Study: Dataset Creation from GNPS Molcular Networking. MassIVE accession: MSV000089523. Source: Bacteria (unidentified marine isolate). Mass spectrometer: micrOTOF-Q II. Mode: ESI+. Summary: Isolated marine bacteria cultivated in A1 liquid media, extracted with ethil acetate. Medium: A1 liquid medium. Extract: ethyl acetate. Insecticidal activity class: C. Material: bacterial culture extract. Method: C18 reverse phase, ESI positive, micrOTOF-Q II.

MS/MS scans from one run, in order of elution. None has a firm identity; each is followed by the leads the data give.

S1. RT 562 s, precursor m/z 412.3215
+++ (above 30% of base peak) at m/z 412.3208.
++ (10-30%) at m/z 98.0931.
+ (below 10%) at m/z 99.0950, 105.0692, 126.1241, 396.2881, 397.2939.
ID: Ion formula C27H42NO2+; adduct and structure open.

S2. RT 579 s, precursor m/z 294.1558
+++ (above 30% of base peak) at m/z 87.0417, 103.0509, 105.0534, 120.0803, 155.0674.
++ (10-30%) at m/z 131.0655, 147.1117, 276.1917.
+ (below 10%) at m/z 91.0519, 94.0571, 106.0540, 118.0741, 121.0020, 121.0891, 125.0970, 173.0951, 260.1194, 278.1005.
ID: By mass alone: 105.0534 C4H9O3+. Formula: undetermined. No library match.

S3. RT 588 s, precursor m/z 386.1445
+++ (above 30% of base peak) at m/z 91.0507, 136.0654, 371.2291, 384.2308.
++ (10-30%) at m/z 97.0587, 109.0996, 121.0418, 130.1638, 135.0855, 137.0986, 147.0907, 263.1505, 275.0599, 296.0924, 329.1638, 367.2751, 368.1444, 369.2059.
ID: Ion formula C18H20N5O5+; adduct and structure open. A better scan would help confirm this. Much of the strong signal is not assigned to this ion.

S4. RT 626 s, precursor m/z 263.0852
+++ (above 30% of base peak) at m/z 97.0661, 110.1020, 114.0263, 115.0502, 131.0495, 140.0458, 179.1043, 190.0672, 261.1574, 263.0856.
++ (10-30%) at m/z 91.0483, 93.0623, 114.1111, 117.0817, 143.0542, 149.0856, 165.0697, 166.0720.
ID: By mass alone: 97.0661 C6H9O+. Formula: undetermined. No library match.

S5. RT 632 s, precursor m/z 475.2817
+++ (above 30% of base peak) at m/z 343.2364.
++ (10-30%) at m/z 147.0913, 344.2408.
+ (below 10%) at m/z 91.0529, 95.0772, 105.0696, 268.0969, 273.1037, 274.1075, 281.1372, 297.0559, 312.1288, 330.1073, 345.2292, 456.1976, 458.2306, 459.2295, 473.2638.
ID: Precursor loses C5H8O4 to 343.2364. Formula candidates: C26H39N2O6+ 0.12. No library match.

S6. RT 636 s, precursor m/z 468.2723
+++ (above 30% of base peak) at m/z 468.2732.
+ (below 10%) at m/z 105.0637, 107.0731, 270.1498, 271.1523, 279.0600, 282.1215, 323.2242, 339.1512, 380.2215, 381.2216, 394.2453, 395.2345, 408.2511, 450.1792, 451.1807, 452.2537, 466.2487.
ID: Precursor loses C2H4O2 to 408.2511. By mass alone: 105.0637 C3H9N2O2+. Formula: undetermined. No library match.

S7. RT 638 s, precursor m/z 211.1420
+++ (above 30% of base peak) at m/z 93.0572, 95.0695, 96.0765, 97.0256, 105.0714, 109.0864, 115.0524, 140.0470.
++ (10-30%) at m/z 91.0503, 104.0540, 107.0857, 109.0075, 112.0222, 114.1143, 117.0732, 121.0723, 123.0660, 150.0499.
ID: By mass alone: 107.0857 C8H11+. Formula: undetermined. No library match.

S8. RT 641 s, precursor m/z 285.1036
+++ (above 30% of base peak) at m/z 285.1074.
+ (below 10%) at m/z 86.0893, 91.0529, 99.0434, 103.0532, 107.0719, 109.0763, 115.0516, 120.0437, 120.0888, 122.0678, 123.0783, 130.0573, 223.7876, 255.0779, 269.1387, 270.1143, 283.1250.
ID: By mass alone: 109.0763 C6H9N2+. Formula: undetermined. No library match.

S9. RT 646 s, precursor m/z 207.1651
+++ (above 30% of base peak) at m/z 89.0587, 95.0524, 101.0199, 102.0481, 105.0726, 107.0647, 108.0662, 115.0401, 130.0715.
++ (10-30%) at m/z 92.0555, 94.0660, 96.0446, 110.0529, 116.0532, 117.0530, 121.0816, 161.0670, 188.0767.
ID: Formula: undetermined. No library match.

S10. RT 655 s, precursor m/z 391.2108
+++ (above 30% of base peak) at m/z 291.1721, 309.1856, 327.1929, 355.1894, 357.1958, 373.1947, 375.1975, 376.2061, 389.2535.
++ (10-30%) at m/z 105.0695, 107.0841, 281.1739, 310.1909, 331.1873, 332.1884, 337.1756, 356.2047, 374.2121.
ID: Ion formula C22H31O6+; adduct and structure open.
Annotated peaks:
  355.1894 C22H27O4+ (loss of 2 H2O)
  337.1756 C22H25O3+ (loss of 3 H2O)
  331.1873 C20H27O4+ (loss of C2H4O2)
  327.1929 C21H27O3+ (loss of CH2O2 + H2O)
  309.1856 C21H25O2+ (loss of CH6O4)
  291.1721 C21H23O+
  281.1739 C16H25O4+
  107.0841 C8H11+
  105.0695 C8H9+

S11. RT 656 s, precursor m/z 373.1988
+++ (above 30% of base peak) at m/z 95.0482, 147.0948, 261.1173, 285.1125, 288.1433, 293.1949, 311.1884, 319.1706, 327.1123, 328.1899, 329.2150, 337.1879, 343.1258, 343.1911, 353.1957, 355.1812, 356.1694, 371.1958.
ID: Best ion formula, uncertain: C22H29O5+. Another ion of the same compound would help confirm this. Much of the strong signal is not assigned to this ion.

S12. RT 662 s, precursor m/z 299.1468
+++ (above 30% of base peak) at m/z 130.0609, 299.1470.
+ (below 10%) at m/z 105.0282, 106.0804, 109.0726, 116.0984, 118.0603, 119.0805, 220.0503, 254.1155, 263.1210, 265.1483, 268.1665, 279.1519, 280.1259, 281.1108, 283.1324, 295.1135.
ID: Precursor loses C6H12O6 to 119.0805. Formula: undetermined. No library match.

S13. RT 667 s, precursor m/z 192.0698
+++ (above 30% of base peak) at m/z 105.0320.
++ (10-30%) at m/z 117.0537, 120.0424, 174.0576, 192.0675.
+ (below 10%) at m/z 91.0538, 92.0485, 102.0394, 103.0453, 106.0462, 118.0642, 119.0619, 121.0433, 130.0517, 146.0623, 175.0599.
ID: Precursor loses H2O to 174.0576. Formula candidates: C7H14NO3S+ 0.82. If right, neutral C7H13NO3S, [M+H]+. Under C7H14NO3S+: fragment formulas: 174.0576 C7H12NO2S+, 146.0623 C6H12NOS+, 120.0424 C7H6NO+, 117.0537 C5H9O3+, 105.0320 C7H5O+, 92.0485 C6H6N+, 91.0538 C7H7+. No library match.

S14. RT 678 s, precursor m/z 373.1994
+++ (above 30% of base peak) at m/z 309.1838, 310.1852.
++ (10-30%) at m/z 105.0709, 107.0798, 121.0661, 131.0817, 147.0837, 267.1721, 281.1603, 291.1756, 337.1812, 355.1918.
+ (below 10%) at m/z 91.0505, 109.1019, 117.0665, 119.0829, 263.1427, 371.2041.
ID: C22H29O5+; most likely C22H28O5 as [M+H]+. No structure assigned.
Annotated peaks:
  355.1918 C22H27O4+ (loss of H2O)
  337.1812 C22H25O3+ (loss of 2 H2O)
  309.1838 C21H25O2+ (loss of CH2O2 + H2O)
  291.1756 C21H23O+ (loss of CH6O4)
  267.1721 C19H23O+
  263.1427 C19H19O+
  109.1019 C8H13+
  105.0709 C8H9+

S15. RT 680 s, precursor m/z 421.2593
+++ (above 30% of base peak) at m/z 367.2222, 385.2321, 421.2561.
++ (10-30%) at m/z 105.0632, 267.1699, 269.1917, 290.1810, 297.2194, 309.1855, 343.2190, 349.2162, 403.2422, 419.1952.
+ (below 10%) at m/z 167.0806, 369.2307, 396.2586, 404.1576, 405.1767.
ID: Best ion formula, uncertain: C24H37O6+.
